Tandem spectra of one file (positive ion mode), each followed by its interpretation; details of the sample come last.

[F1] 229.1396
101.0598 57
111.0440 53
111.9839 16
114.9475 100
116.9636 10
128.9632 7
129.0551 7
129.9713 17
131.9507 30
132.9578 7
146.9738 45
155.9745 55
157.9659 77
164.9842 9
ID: Formula: undetermined. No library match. Elutes at 0.9 min.

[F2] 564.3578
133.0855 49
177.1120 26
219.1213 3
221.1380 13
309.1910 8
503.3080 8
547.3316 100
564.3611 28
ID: Likely dodecaethylene glycol, OCCOCCOCCOCCOCCOCCOCCOCCOCCOCCOCCOCCO (C24H50O13, [M+NH4]+). Class: Organooxygen compounds. Confidence 0.79. Elutes at 3.9 min.
Ranked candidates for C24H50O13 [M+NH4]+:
dodecaethylene glycol, OCCOCCOCCOCCOCCOCCOCCOCCOCCOCCOCCOCCO: 79%
something else: 21%
Peak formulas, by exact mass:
564.3611 C24H54NO13+ precursor
547.3316 C24H51O13+ (loss of NH3)
503.3080 C22H47O12+ from *OCCOCCOCCOCCOCCOCCOCCOCCOCCOCCOCCO
309.1910 C14H29O7+ from *CCOCCOCCOCCOCCOCCOCCO
221.1380 C10H21O5+ from *CCOCCOCCOCCOCCO
177.1120 C8H17O4+ from *CCOCCOCCOCCO
133.0855 C6H13O3+ from *CCOCCOCCO

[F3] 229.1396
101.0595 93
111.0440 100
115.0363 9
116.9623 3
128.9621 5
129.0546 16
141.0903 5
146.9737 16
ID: Formula: undetermined. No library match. Elutes at 1.9 min.

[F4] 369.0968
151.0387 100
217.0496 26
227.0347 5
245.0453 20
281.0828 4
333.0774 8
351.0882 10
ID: [M+H]+ of C20H16O7; a weak lead is Cc1cc(O)cc(O)c1C(=O)c1c(O)cccc1Cc1cc(O)cc(=O)o1 or something close to it. Confidence 0.61. Elutes at 5.8 min.
Ranked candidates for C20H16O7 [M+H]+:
Cc1cc(O)cc(O)c1C(=O)c1c(O)cccc1Cc1cc(O)cc(=O)o1: 13%
Cc1cc(O)cc(O)c1C(=O)c1c(O)cc(O)cc1Cc1cc(=O)cco1: 4%
something else: 83%
Peak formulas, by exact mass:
245.0453 C13H9O5+ (loss of C7H8O2)
227.0347 C13H7O4+ (loss of C7H10O3)
217.0496 C12H9O4+ (loss of C8H8O3)
151.0387 C8H7O3+

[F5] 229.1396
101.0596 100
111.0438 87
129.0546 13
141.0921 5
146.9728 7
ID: Formula: undetermined. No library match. Elutes at 3.8 min.

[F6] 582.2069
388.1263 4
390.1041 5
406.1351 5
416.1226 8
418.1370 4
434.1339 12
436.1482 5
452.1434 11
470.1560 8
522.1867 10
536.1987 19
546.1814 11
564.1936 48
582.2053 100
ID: Best ion formula, uncertain: C31H33O11+. What was isolated is the M+1 isotope of that ion. Elutes at 6.5 min.

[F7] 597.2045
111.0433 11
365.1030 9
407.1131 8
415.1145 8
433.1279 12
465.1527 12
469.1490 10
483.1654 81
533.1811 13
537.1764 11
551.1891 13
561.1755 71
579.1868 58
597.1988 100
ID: Formula: undetermined. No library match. Elutes at 6.5 min.

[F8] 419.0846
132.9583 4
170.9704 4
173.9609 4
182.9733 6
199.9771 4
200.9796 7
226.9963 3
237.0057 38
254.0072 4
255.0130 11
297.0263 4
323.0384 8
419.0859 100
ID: Formula candidates: C12H20N4NaO9S+, score 0.46. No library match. Elutes at 0.5 min.

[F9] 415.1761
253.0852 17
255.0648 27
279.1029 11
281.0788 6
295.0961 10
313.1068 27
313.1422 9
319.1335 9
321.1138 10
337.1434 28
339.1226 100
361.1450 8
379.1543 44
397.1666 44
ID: Mass differences fit 2 H2O to 379.1543. Formula candidates: C24H23N4O3+, score 0.67. The first would be C24H22N4O3 as [M+H]+. Under C24H23N4O3+: assigned ions: 397.1666 C24H21N4O2+, 379.1543 C24H19N4O+, 361.1450 C24H17N4+, 339.1226 C21H15N4O+, 337.1434 C22H17N4+, 321.1138 C21H13N4+, 319.1335 C21H19O3+, 313.1068 C19H13N4O+, 253.0852 C16H13O3+. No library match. Elutes at 6.1 min.

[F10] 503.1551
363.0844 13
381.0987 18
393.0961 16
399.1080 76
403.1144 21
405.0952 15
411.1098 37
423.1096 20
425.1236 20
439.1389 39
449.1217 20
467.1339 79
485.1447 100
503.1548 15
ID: Mass differences fit H2O to 485.1447, 2 H2O to 467.1339, 3 H2O to 449.1217, CH2O2 + H2O to 439.1389. Formula: undetermined. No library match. Elutes at 6.1 min.

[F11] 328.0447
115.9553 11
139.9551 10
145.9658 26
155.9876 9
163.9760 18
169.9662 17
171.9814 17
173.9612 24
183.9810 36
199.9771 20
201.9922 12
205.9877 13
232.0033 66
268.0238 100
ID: Reads as inorganic or metal-containing ion. Confidence 0.80. Elutes at 0.6 min.

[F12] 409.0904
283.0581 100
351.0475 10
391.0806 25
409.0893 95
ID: Best ion formula, uncertain: C20H18NaO8+. Confidence 0.58. Elutes at 5.5 min.
Ranked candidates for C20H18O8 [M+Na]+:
Cc1cc(=O)c2c3c(c(O)cc2o1)C(O)(Cc1cc(O)cc(=O)o1)CC(O)C3: 28%
Cc1cc(O)cc2oc3c(c(=O)c12)C(O)(Cc1cc(O)cc(=O)o1)CC(O)C3: 4%
something else: 68%
Peak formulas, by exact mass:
409.0893 C20H18NaO8+ precursor
351.0475 C17H12NaO7+ (loss of C3H6O)
283.0581 C14H12NaO5+ (loss of C6H6O3)

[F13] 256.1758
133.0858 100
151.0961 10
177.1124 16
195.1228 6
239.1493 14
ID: [M+NH4]+ of C10H22O6; best candidate, uncertain: pentaethylene glycol, OCCOCCOCCOCCOCCO. Confidence 0.50. Elutes at 2.7 min.
Ranked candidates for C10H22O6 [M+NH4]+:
pentaethylene glycol, OCCOCCOCCOCCOCCO: 50%
something else: 50%
Peak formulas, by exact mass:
239.1493 C10H23O6+ (loss of NH3)
195.1228 C8H19O5+ (loss of C2H7NO)
177.1124 C8H17O4+ (loss of C2H9NO2)
151.0961 C6H15O4+ (loss of C4H11NO2)
133.0858 C6H13O3+ (loss of C4H13NO3)

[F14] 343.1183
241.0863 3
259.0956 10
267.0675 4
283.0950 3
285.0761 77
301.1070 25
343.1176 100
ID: Best ion formula, uncertain: C19H19O6+. Confidence 0.73. Elutes at 5.0 min.
Ranked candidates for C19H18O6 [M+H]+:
1-hydroxy-4,7-dimethoxy-6-(3-oxobutyl)-9h-xanthen-9-one, COc1cc2c(=O)c3c(O)ccc(OC)c3oc2cc1CCC(C)=O: 20%
something else: 80%
Peak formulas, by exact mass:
343.1176 C19H19O6+ precursor
301.1070 C17H17O5+ (loss of C2H2O)
285.0761 C16H13O5+ (loss of C3H6O)
259.0956 C15H15O4+ (loss of C4H4O2)
241.0863 C15H13O3+ (loss of C4H6O3)

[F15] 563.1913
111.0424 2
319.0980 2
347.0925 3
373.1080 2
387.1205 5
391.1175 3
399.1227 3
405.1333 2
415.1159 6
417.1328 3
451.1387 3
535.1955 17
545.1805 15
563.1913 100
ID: Best ion formula, uncertain: C31H31O10+. Confidence 0.62. Elutes at 6.5 min.
Ranked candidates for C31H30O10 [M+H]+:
Moromycin B, CC1OC2OC3C(C)OC(c4ccc5c(c4O)C(=O)c4ccc6c(c4C5=O)C(=O)CC(C)(O)C6)CC3OC2CC1=O: 26%
Grincamycin L, CC1OC(OC2CCC(c3ccc4c(c3O)C(=O)c3cc5c(c(O)c3C4=O)CC(C)(O)CC5=O)OC2C)C=CC1=O: 21%
something else: 53%
Peak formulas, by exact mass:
563.1913 C31H31O10+ precursor
545.1805 C31H29O9+ (loss of H2O)
535.1955 C30H31O9+ (loss of CO)
451.1387 C25H23O8+ (loss of C6H8O2)
417.1328 C25H21O6+ (loss of C6H10O4)
415.1159 C25H19O6+ (loss of C6H12O4)
405.1333 C24H21O6+ (loss of C7H10O4)
399.1227 C25H19O5+ (loss of C6H12O5)
391.1175 C23H19O6+ (loss of C8H12O4)
373.1080 C23H17O5+ (loss of C8H14O5)
347.0925 C21H15O5+

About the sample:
Source: Streptomyces sp. MBT84
Acquired on: Shimadzu 9030 QTOF mass spectrometer
Treatment: catechol
Medium: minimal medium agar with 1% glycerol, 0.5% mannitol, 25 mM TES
Time: 5 days
Material: agar culture extract
Dose: 100 µM
Dataset: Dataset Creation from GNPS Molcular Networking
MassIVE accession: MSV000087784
